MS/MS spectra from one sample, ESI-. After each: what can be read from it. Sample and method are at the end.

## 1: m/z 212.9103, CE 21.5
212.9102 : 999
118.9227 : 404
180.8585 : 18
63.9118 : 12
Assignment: Reads as inorganic or metal-containing ion. A better scan would help confirm this. Retention 14.7 min.

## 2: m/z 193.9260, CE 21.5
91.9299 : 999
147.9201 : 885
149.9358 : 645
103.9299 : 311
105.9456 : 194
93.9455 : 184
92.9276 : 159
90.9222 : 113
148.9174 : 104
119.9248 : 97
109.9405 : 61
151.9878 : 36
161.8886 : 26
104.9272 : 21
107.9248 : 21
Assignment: Reads as inorganic or metal-containing ion. Retention 14.5 min.

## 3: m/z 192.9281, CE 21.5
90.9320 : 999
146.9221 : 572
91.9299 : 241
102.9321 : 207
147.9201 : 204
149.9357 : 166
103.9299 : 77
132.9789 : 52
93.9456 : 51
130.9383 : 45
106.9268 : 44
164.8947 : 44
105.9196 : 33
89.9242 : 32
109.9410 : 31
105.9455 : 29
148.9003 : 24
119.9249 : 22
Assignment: Reads as inorganic or metal-containing ion. Retention 14.6 min.

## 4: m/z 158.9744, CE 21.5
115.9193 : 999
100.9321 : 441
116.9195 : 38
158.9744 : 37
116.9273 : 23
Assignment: Reads as inorganic or metal-containing ion. Retention 14.7 min.

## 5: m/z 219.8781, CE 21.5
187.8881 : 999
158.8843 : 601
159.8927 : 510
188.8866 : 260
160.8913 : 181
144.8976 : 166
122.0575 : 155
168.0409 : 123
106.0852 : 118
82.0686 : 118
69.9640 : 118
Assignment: Reads as inorganic or metal-containing ion. Retention 14.5 min.

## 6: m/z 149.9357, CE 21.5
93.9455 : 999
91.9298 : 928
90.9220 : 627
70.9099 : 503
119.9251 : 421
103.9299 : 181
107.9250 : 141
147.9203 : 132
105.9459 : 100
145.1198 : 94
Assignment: Reads as inorganic or metal-containing ion. Retention 14.6 min.

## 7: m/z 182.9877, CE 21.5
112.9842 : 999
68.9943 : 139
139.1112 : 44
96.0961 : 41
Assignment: Reads as inorganic or metal-containing ion. A better scan would help confirm this. Retention 14.6 min.

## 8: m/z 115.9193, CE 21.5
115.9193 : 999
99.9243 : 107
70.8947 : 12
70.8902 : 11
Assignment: Reads as inorganic or metal-containing ion. A better scan would help confirm this. Retention 14.6 min.

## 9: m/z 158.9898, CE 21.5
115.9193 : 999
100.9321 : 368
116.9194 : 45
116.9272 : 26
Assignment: Reads as inorganic or metal-containing ion. The spectrum may be mixed. Retention 14.7 min.

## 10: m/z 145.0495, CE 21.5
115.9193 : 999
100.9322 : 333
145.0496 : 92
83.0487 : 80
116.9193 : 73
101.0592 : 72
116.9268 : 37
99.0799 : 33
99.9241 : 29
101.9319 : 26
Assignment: Reads as inorganic or metal-containing ion. The spectrum may be mixed. Retention 14.6 min.

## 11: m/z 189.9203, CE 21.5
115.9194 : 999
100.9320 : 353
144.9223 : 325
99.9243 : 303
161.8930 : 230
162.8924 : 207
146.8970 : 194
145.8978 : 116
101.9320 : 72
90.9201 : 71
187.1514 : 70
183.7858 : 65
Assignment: Reads as inorganic or metal-containing ion. Retention 14.5 min.

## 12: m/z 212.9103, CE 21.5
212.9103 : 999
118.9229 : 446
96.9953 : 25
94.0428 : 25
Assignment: Reads as inorganic or metal-containing ion. A better scan would help confirm this. Retention 14.5 min.

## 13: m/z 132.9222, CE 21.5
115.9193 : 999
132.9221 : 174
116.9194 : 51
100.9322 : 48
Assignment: Reads as inorganic or metal-containing ion. A better scan would help confirm this. Retention 14.5 min.

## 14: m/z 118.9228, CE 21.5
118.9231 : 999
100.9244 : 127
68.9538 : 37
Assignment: Reads as inorganic or metal-containing ion. A better scan would help confirm this. The spectrum may be mixed. Retention 14.7 min.

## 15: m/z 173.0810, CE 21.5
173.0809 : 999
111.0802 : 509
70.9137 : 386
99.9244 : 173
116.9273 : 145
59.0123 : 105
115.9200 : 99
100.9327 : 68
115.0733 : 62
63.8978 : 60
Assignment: Reads as inorganic or metal-containing ion. A better scan would help confirm this. Retention 14.6 min.

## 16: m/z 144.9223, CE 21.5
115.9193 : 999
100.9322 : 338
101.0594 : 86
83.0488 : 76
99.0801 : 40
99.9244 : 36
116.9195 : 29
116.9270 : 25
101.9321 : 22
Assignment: Reads as inorganic or metal-containing ion. Retention 14.6 min.

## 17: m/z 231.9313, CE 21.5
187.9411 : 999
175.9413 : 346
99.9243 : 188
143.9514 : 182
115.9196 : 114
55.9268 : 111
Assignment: Reads as inorganic or metal-containing ion. Retention 14.6 min.

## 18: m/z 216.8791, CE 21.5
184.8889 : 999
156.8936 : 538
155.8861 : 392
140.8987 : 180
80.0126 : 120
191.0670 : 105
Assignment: Reads as inorganic or metal-containing ion. Retention 14.7 min.

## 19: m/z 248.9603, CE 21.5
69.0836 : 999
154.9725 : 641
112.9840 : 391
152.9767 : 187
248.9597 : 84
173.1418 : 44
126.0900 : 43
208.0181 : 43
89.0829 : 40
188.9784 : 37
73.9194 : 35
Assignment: Reads as inorganic or metal-containing ion. Retention 14.6 min.

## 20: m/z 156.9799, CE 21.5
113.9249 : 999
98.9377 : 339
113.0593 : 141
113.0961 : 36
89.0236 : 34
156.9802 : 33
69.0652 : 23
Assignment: Reads as inorganic or metal-containing ion. Retention 14.6 min.

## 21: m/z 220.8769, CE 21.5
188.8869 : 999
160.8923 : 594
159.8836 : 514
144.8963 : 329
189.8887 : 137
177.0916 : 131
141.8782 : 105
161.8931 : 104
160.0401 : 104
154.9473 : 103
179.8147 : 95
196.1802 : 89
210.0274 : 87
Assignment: Reads as inorganic or metal-containing ion. Retention 14.7 min.

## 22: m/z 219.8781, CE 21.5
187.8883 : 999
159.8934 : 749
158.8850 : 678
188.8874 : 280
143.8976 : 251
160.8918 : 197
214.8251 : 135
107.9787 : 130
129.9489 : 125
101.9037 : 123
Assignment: Reads as inorganic or metal-containing ion. Retention 14.7 min.

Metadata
Organism: Solanum lycopersicum
Instrument: Thermo Q Exactive Plus Orbitrap
Study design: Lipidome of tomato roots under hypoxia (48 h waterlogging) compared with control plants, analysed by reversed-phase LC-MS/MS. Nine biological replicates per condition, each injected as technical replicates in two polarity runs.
Method: C30 reversed phase, negative mode
Strain: Moneymaker
Extract: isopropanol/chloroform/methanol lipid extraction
Treatment: hypoxia (48 h waterlogging)
Material: roots
Dataset: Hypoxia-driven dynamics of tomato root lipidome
